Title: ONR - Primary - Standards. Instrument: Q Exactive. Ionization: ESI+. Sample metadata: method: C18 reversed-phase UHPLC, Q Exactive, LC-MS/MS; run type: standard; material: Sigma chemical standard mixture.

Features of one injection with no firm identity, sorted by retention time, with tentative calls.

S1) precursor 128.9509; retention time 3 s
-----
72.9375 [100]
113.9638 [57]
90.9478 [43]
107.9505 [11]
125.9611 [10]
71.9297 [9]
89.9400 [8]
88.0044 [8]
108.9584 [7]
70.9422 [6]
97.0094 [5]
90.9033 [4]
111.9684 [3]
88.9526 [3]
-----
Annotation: Reads as inorganic or metal-containing ion.

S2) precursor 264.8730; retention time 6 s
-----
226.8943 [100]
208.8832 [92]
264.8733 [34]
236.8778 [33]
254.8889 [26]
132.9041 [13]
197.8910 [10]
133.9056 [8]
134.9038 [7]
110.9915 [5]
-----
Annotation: Reads as inorganic or metal-containing ion.

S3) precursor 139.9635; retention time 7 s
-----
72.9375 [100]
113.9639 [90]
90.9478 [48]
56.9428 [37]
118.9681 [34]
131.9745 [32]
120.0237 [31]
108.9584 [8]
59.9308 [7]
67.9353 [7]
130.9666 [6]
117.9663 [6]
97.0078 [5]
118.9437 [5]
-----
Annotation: Reads as inorganic or metal-containing ion.

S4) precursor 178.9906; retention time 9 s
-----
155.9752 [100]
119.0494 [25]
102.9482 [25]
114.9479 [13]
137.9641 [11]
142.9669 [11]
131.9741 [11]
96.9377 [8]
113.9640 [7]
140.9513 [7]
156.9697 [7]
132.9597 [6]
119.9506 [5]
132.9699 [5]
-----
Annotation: Reads as inorganic or metal-containing ion.

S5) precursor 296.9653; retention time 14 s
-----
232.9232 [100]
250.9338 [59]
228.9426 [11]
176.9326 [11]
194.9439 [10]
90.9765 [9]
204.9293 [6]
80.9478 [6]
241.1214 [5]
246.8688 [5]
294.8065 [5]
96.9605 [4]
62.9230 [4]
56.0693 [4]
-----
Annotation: Reads as inorganic or metal-containing ion.

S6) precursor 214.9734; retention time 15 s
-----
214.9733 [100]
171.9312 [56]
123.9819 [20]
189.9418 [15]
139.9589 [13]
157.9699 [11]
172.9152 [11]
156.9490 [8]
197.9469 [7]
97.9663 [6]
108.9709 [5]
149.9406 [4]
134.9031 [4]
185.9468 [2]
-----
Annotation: Reads as inorganic or metal-containing ion.

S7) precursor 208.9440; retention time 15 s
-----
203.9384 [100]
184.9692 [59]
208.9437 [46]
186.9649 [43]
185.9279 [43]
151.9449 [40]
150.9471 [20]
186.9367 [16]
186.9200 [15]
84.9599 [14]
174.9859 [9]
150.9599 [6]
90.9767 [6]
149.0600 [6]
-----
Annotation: Reads as inorganic or metal-containing ion.

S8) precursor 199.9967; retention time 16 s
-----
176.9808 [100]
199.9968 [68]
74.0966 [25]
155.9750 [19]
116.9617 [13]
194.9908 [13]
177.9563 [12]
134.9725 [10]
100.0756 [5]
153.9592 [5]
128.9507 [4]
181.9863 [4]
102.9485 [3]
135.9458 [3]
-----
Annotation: Reads as inorganic or metal-containing ion.

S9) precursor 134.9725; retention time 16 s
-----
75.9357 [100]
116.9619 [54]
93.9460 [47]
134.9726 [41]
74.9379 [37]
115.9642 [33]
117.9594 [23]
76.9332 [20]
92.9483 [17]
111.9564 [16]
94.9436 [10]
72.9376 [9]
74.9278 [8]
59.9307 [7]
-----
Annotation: Reads as inorganic or metal-containing ion.

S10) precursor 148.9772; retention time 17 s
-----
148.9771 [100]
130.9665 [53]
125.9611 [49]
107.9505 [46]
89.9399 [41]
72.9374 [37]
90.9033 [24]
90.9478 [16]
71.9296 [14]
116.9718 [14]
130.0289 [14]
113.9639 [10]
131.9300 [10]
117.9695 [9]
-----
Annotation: Reads as inorganic or metal-containing ion.

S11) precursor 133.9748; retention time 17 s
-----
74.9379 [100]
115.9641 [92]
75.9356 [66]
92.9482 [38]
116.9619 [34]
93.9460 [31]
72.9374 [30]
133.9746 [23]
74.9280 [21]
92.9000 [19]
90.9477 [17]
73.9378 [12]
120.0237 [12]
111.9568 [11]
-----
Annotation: Reads as inorganic or metal-containing ion.

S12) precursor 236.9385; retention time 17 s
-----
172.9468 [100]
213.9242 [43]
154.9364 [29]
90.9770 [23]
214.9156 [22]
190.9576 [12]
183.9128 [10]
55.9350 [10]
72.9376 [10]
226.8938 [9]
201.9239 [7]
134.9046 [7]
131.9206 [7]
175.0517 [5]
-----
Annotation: Reads as inorganic or metal-containing ion.

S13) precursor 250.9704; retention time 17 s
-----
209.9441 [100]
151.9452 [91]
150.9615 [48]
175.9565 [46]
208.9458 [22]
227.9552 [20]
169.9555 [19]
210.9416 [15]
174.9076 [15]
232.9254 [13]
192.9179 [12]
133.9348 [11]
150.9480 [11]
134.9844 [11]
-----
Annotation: Reads as inorganic or metal-containing ion.

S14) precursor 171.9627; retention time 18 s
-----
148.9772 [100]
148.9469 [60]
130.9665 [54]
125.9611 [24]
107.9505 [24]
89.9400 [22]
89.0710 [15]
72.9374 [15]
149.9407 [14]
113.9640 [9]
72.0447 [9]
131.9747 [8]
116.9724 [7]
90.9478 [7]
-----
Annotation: Reads as inorganic or metal-containing ion.

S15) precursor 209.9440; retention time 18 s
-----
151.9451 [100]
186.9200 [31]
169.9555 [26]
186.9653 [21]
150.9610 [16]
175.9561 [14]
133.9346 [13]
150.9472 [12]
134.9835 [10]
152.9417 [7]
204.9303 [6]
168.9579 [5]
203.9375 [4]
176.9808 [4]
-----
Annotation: Reads as inorganic or metal-containing ion.

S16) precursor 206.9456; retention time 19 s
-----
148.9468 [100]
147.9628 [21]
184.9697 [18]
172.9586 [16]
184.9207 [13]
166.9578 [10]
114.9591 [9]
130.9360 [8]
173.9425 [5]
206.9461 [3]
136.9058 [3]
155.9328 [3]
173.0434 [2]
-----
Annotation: Reads as inorganic or metal-containing ion.

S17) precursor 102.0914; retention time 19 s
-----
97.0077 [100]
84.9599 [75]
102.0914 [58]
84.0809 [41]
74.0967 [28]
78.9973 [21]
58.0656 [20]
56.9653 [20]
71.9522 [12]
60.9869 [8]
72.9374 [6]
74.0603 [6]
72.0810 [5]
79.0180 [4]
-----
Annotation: Losses from the precursor: H2O to 84.0809, CO to 74.0967. Ion formula C5H12NO+; adduct and structure open. May be an in-source fragment.

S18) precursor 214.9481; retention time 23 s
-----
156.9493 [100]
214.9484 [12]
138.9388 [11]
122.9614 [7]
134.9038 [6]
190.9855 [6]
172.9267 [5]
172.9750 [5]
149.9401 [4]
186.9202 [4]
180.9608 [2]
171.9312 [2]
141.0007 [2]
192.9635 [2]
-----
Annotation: Reads as inorganic or metal-containing ion.

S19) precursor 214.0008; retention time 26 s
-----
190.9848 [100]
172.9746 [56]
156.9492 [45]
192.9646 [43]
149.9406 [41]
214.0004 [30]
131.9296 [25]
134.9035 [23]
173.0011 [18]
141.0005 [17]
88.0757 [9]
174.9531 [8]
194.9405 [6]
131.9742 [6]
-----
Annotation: Reads as inorganic or metal-containing ion.

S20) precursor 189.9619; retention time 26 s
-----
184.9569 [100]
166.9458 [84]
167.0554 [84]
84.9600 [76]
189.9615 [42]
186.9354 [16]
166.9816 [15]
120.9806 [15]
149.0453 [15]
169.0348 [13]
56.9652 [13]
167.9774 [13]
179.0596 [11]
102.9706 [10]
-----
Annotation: Reads as inorganic or metal-containing ion.

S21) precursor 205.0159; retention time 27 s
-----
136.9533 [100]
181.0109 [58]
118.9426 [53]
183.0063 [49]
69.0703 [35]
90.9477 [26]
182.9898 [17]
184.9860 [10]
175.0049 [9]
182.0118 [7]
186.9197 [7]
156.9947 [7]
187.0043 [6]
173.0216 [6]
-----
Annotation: Probably not a sample metabolite as such: iron adduct ion, FeC6H13O4+.

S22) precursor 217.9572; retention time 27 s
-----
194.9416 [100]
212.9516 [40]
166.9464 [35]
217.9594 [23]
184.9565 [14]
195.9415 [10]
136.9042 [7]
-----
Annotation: Reads as inorganic or metal-containing ion.

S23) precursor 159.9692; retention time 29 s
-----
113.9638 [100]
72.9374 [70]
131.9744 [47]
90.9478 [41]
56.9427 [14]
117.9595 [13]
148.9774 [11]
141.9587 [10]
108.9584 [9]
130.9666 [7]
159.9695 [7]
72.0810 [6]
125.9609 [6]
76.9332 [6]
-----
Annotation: Reads as inorganic or metal-containing ion.

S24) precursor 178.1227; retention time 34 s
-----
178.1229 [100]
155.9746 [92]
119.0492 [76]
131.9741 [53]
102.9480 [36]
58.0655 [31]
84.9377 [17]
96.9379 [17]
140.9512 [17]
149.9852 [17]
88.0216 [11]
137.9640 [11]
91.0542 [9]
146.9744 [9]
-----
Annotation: Losses from the precursor: C3H9N to 119.0492. Ion formula C11H16NO+; adduct and structure open. Some main peaks are unassigned, so the spectrum may be mixed.

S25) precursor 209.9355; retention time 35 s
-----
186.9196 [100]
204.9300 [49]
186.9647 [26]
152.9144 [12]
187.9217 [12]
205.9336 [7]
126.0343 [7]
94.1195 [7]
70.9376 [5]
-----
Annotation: Reads as inorganic or metal-containing ion.

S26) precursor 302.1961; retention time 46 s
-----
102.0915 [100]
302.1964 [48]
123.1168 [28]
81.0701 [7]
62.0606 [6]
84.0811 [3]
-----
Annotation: Tentatively CC1(C)CC(OC(=O)CCC(=O)O)CC(C)(C)N1CCO (C15H27NO5, [M+H]+).
Candidates for C15H27NO5 [M+H]+, with the chance of each: CC1(C)CC(OC(=O)CCC(=O)O)CC(C)(C)N1CCO 66%; CC1(C)CC(O)CC(C)(C)N1CCOC(=O)CCC(=O)O 5%; CCON1C(C)(C)CC(OC(=O)CCC(=O)O)CC1(C)C 4%; CC(O)N1C(C)(C)CC(OC(=O)CCC(=O)O)CC1(C)C 3%; something else 22%

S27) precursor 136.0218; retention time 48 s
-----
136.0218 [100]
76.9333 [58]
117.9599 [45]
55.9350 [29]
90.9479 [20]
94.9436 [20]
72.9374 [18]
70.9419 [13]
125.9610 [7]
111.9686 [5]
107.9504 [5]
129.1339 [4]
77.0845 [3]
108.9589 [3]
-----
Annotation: Reads as inorganic or metal-containing ion.

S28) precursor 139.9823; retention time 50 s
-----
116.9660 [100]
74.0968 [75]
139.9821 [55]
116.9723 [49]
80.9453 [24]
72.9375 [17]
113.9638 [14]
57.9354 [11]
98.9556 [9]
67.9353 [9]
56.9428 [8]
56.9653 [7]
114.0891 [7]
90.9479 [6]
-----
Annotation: Reads as inorganic or metal-containing ion.

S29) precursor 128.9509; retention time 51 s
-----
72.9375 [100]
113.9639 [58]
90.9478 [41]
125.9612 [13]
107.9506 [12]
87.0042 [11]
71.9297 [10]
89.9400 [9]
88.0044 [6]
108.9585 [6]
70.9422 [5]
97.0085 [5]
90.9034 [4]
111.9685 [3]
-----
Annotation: Reads as inorganic or metal-containing ion.
